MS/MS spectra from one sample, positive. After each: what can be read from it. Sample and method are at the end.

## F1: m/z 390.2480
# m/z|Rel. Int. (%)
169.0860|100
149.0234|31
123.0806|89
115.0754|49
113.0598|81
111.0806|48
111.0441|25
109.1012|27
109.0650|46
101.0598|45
Ion C19H36NO7+, likely [M+NH4]+ of C19H32O7; structure open. Confidence 0.79. Retention time: 365 s.

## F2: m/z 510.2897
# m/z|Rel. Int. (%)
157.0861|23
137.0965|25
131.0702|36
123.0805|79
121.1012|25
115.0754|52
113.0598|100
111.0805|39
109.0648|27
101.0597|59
By mass alone: 123.0805 C8H11O+, 113.0598 C6H9O2+, 101.0597 C5H9O2+. Ranked ion formulas (unconfirmed): C27H44NO6S+ (96% of fragment height); C23H44NO11+ (96% of fragment height). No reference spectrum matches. Retention time: 365 s.

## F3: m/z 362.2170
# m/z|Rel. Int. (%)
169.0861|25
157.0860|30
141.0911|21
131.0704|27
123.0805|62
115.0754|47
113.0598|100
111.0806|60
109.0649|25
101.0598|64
Ion C17H32NO7+, likely [M+NH4]+ of C17H28O7; structure open. Confidence 0.76. Retention time: 368 s.

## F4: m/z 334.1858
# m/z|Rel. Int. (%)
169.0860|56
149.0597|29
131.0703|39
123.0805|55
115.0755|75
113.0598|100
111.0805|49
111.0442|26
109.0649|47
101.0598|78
Ion C15H28NO7+, likely [M+NH4]+ of C15H24O7; structure open. Confidence 0.88. Retention time: 372 s.

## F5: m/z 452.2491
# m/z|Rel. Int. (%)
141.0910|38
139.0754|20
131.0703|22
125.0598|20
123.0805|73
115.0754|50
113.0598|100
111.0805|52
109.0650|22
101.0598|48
Tentative composition C20H38NO10+. Confidence 0.55. Retention time: 382 s.

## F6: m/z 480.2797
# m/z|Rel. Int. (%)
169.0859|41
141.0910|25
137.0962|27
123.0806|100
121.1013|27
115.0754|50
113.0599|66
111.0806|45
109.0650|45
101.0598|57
Ranked ion formulas (unconfirmed): C22H42NO10+ (92% of fragment height). Top candidate: [M+NH4]+ of C22H38O10. Under C22H42NO10+: fragment formulas: 123.0806 C8H11O+, 113.0599 C6H9O2+. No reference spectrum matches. Retention time: 383 s.

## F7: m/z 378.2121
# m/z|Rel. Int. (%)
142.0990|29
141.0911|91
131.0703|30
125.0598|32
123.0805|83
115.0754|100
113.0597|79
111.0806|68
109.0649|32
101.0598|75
Peaks explained: 141.0911 C8H13O2+, 123.0805 C8H11O+, 115.0754 C6H11O2+. Tentative composition C17H32NO8+. Confidence 0.58. Retention time: 389 s.

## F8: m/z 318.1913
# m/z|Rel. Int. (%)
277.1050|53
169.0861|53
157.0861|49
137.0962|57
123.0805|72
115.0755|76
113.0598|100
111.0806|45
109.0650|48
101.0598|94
Ion C15H28NO6+, likely [M+NH4]+ of C15H24O6; structure open. Confidence 0.87. Retention time: 390 s.

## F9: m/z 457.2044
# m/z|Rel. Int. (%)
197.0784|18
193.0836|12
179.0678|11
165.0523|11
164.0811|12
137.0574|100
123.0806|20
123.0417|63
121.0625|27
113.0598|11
Fragments: 137.0574 C6H10NaO2+, 123.0806 C8H11O+, 123.0417 C5H8NaO2+, 121.0625 C6H10NaO+. Ion C20H34NaO10+, likely [M+Na]+ of C20H34O10; structure open. Confidence 0.82. Retention time: 390 s.

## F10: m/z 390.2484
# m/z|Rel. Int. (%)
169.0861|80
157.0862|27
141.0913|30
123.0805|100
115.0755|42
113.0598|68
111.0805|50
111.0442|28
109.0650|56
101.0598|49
Ion C19H36NO7+, likely [M+NH4]+ of C19H32O7; structure open. Confidence 0.80. Retention time: 392 s.

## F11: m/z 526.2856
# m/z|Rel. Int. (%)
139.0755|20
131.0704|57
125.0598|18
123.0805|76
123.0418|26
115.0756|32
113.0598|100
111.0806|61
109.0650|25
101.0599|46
By mass alone: 123.0805 C8H11O+, 113.0598 C6H9O2+, 111.0806 C7H11O+. No formula scored well. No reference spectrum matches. Retention time: 399 s.

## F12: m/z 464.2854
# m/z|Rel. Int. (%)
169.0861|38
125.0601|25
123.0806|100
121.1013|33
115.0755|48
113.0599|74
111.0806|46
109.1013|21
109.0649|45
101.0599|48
Ion C22H42NO9+, likely [M+NH4]+ of C22H38O9; structure open. Confidence 0.90. Retention time: 405 s.

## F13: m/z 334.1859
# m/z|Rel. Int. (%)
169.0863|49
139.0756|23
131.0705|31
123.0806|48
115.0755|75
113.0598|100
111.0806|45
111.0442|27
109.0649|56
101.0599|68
Assigned ions: 115.0755 C6H11O2+, 113.0598 C6H9O2+, 101.0599 C5H9O2+. Ion C15H28NO7+, likely [M+NH4]+ of C15H24O7; structure open. Confidence 0.88. Retention time: 405 s.

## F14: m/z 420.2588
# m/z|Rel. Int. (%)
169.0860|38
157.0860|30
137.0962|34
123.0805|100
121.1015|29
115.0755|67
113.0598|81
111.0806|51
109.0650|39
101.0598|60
Fragment formulas: 123.0805 C8H11O+, 113.0598 C6H9O2+. Ion C20H38NO8+, likely [M+NH4]+ of C20H34O8; structure open. Confidence 0.88. Retention time: 406 s.

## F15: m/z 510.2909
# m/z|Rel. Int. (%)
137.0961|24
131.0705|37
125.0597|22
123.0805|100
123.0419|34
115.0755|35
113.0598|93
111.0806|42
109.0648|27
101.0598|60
Tentative composition C23H44NO11+. This ion alone may not settle the call. Confidence 0.60. Retention time: 409 s.

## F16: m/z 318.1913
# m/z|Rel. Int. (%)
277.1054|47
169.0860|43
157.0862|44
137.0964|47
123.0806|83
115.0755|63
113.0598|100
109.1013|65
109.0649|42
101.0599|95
Ion C15H28NO6+, likely [M+NH4]+ of C15H24O6; structure open. Confidence 0.88. Retention time: 412 s.

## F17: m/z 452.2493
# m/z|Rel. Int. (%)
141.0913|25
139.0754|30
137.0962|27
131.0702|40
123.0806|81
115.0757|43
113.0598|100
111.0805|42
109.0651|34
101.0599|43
Tentative composition C20H38NO10+. Confidence 0.55. Retention time: 413 s.

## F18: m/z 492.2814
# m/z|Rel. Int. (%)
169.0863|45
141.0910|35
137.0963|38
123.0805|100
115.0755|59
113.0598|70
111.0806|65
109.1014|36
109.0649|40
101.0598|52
Ion C23H42NO10+, likely [M+NH4]+ of C23H38O10; structure open. Confidence 0.85. Retention time: 415 s.

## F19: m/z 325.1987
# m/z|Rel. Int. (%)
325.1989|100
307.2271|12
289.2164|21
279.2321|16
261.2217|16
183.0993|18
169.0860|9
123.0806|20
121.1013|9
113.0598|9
Ion C16H30NaO5+, likely [M+Na]+ of C16H30O5; structure open. Confidence 0.75. Retention time: 416 s.

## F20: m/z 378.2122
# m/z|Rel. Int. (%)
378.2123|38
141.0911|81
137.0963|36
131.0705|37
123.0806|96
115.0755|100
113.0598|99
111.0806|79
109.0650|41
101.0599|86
Tentative composition C17H32NO8+. Confidence 0.58. Retention time: 416 s.

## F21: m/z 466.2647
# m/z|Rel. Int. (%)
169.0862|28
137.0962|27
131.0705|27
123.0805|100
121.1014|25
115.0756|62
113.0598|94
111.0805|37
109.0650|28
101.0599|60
Fragments: 123.0805 C8H11O+, 115.0756 C6H11O2+, 113.0598 C6H9O2+, 101.0599 C5H9O2+. Ion C21H40NO10+, likely [M+NH4]+ of C21H36O10; structure open. Confidence 0.89. Retention time: 418 s.

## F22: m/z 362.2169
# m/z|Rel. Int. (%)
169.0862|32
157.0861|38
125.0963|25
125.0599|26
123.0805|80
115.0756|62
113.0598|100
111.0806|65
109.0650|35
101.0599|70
Main product ions: 157.0861 C8H13O3+, 123.0805 C8H11O+, 115.0756 C6H11O2+, 113.0598 C6H9O2+, 111.0806 C7H11O+, 101.0599 C5H9O2+. Ion C17H32NO7+, likely [M+NH4]+ of C17H28O7; structure open. Confidence 0.76. Retention time: 422 s.

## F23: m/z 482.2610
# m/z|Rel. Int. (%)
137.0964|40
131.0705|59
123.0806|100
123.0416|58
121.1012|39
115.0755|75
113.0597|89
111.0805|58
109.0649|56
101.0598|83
By mass alone: 123.0806 C8H11O+, 113.0597 C6H9O2+, 101.0598 C5H9O2+. No formula scored well. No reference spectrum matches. Retention time: 422 s.

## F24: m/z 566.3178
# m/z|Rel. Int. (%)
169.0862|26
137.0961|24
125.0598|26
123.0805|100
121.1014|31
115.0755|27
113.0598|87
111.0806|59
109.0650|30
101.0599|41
Fragment formulas: 123.0805 C8H11O+, 113.0598 C6H9O2+, 111.0806 C7H11O+, 101.0599 C5H9O2+. Ion C26H48NO12+, likely [M+NH4]+ of C26H44O12; structure open. Confidence 0.71. Retention time: 435 s.

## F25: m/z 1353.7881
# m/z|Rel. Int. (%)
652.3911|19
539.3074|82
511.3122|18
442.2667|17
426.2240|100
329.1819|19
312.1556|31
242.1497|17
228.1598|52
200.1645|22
No formula scored well. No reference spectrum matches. Retention time: 439 s.

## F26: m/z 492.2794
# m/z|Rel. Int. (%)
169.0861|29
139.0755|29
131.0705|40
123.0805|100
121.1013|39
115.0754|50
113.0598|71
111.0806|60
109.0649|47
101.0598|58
Ion C23H42NO10+, likely [M+NH4]+ of C23H38O10; structure open. Confidence 0.85. Retention time: 448 s.

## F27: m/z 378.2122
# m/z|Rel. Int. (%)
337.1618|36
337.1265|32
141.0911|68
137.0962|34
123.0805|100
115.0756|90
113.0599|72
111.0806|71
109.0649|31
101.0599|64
Tentative composition C17H32NO8+. Confidence 0.58. Retention time: 450 s.

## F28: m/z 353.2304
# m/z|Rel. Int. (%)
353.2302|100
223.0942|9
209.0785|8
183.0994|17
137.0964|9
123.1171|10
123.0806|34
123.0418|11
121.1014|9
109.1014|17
Main product ions: 183.0994 C8H16NaO3+, 123.0806 C8H11O+, 123.0418 C5H8NaO2+, 109.1014 C8H13+. Ion C18H34NaO5+, likely [M+Na]+ of C18H34O5; structure open. Confidence 0.86. Retention time: 451 s.

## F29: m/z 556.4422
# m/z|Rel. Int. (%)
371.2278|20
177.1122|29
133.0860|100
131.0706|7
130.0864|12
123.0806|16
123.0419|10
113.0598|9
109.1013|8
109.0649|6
[M+NH4]+ of C28H58O9; a weak lead is Octaethylene glycol monododecyl ether, CCCCCCCCCCCCOCCOCCOCCOCCOCCOCCOCCOCCO or something close to it. Likely class: Organooxygen compounds. Confidence 0.63. Retention time: 466 s.
Ranked candidates for C28H58O9 [M+NH4]+: Octaethylene glycol monododecyl ether, CCCCCCCCCCCCOCCOCCOCCOCCOCCOCCOCCOCCO (63%) | none of these (37%)

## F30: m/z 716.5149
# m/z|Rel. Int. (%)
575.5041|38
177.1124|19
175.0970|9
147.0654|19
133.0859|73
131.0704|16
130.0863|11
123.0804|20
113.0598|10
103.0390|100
Ion C35H74NO13+, likely [M+NH4]+ of C35H70O13; structure open. Likely class: Carboxylic acids and derivatives. This scan alone may not settle the call. Confidence 0.78. Retention time: 477 s.
Ranked candidates for C35H70O13 [M+NH4]+: CCCCCCCCCCCCCOCCOCCOCCOCCOCCOCCOCCOCCOCCOCCOCC(=O)O (28%) | CCCCCCCCCCCCCOC(=O)COCCOCCOCCOCCOCCOCCOCCOCCOCCOCCO (in silico) (3%) | none of these (69%)

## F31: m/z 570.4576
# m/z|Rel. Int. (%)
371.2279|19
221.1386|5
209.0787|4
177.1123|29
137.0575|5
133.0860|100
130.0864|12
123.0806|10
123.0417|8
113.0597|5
Ion C29H64NO9+, likely [M+NH4]+ of C29H60O9; structure open. Likely class: Organooxygen compounds. Confidence 0.88. Retention time: 481 s.
Ranked candidates for C29H60O9 [M+NH4]+: CCCCCCCCCCCC(C)OCCOCCOCCOCCOCCOCCOCCOCCO (27%) | CCCCCCCCCCCCCOCCOCCOCCOCCOCCOCCOCCOCCO (18%) | none of these (55%)

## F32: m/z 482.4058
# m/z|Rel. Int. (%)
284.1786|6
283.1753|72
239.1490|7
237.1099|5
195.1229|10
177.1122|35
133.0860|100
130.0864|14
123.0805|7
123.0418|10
Main product ions: 283.1753 C12H27O7+, 195.1229 C8H19O5+, 123.0805 C8H11O+. Ion C25H56NO7+, likely [M+NH4]+ of C25H52O7; structure open. Likely class: Organooxygen compounds. Confidence 0.88. Retention time: 482 s.
Ranked candidates for C25H52O7 [M+NH4]+: CCCCCCCCCCCCCOCCOCCOCCOCCOCCOCCO (24%) | CCCCCCCCCCCC(C)OCCOCCOCCOCCOCCOCCO (in silico) (8%) | none of these (68%)

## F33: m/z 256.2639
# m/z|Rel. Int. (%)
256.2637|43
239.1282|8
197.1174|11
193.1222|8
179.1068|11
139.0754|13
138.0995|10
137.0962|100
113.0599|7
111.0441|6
Ranked ion formulas (unconfirmed): C16H34NO+ (37% of fragment height). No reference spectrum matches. Retention time: 489 s.

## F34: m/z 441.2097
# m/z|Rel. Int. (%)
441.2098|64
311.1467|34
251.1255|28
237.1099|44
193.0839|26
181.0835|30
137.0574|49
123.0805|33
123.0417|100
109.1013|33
Ion C20H34NaO9+, likely [M+Na]+ of C20H34O9; structure open. Confidence 0.83. Retention time: 497 s.

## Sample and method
Organism or sample type: Rhodococcus sp. OK270
MS platform: Q Exactive
Medium: R2A
Material: culture supernatant
Extract: methanol-water (1:1)
Strain: Rhodococcus sp. OK270
Method: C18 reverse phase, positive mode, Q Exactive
Title: Populus trees 153 microbial isolates
